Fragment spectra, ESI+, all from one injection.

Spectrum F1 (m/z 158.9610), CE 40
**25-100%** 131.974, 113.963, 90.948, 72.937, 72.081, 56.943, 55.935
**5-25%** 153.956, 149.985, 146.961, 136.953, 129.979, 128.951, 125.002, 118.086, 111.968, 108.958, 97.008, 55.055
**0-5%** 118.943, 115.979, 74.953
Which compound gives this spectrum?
Likely inorganic or metal-containing ion. (p = 0.80). Retention 1.1 min.

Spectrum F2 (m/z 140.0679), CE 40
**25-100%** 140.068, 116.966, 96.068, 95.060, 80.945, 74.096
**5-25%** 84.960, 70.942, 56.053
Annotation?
The ion is C5H11NNaO2+. Another ion of the same compound would help confirm this. Much of the strong signal is not assigned to this ion. Retention 1.1 min.

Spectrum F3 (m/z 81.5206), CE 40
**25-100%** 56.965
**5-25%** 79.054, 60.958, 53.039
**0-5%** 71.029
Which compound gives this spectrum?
No formula scored well. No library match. Retention 1.1 min.

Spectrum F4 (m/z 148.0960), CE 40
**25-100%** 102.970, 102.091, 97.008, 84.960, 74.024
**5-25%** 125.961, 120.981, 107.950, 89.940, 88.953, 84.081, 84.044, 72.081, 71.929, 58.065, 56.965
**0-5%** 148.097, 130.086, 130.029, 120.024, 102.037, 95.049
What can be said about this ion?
Best ion formula, uncertain: C6H14NO3+. Much of the strong signal is not assigned to this ion. Retention 1.1 min.

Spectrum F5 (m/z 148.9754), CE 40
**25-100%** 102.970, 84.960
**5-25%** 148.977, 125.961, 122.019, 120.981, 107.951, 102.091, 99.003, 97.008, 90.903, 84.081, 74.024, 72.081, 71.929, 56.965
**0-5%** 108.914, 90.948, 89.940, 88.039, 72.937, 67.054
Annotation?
Likely inorganic or metal-containing ion. (p = 0.80). Retention 1.1 min.

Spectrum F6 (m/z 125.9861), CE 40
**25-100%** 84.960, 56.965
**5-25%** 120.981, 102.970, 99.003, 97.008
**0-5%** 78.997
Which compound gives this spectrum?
Likely inorganic or metal-containing ion. (p = 0.80). Retention 1.2 min.

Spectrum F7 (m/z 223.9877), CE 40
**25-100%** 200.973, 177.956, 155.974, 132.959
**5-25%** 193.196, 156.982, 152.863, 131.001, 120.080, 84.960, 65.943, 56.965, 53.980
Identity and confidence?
Likely inorganic or metal-containing ion. (p = 0.65). Retention 1.2 min.

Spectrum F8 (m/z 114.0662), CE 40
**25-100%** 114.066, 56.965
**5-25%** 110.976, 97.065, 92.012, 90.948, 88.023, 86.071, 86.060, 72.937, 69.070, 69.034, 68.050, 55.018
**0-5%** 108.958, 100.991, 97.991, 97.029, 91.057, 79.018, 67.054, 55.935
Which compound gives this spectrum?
Best ion formula, uncertain: C4H8N3O+. A better scan would help confirm this. Retention 1.2 min.

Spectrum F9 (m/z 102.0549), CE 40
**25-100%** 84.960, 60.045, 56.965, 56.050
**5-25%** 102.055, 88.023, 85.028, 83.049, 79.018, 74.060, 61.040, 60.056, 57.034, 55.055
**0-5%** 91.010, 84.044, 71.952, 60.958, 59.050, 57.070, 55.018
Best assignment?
The ion is C4H8NO2+. May be an in-source fragment. Much of the strong signal is not assigned to this ion. The spectrum may be mixed. Retention 1.2 min.

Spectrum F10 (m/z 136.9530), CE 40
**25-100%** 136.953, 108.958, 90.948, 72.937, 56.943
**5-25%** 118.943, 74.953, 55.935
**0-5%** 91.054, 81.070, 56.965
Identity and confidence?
Likely inorganic or metal-containing ion. (p = 0.80). Retention 1.2 min.

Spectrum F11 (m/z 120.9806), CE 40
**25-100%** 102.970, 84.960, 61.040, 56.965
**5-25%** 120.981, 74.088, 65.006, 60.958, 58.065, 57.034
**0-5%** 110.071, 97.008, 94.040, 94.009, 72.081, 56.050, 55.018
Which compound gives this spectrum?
Likely inorganic or metal-containing ion. (p = 0.80) The spectrum may be mixed. Retention 1.2 min.

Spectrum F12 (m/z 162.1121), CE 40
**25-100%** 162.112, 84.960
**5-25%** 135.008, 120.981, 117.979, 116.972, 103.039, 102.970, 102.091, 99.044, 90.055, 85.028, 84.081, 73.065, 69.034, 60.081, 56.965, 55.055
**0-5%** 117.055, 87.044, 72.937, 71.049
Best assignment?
The ion is C7H16NO3+. A better scan would help confirm this. Much of the strong signal is not assigned to this ion. Retention 1.2 min.

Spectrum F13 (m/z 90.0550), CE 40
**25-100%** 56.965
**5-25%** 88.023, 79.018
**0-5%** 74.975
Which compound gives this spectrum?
Best ion formula, uncertain: C3H8NO2+. Much of the strong signal is not assigned to this ion. The spectrum may be mixed. Retention 1.2 min.

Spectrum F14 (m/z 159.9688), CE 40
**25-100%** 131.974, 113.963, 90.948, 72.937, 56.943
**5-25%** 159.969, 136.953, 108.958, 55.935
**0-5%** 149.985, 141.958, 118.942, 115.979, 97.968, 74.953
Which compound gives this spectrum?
Likely inorganic or metal-containing ion. (p = 0.80). Retention 1.2 min.

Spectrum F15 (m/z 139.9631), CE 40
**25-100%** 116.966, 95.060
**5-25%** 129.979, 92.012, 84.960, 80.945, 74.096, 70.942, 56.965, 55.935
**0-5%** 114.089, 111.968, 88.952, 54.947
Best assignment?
Likely inorganic or metal-containing ion. A better scan would help confirm this. (p = 0.78) The spectrum may be mixed. Retention 1.2 min.

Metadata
Sample origin: Canis lupus familiaris
MS platform: Thermo Q Exactive Orbitrap
Material: serum
This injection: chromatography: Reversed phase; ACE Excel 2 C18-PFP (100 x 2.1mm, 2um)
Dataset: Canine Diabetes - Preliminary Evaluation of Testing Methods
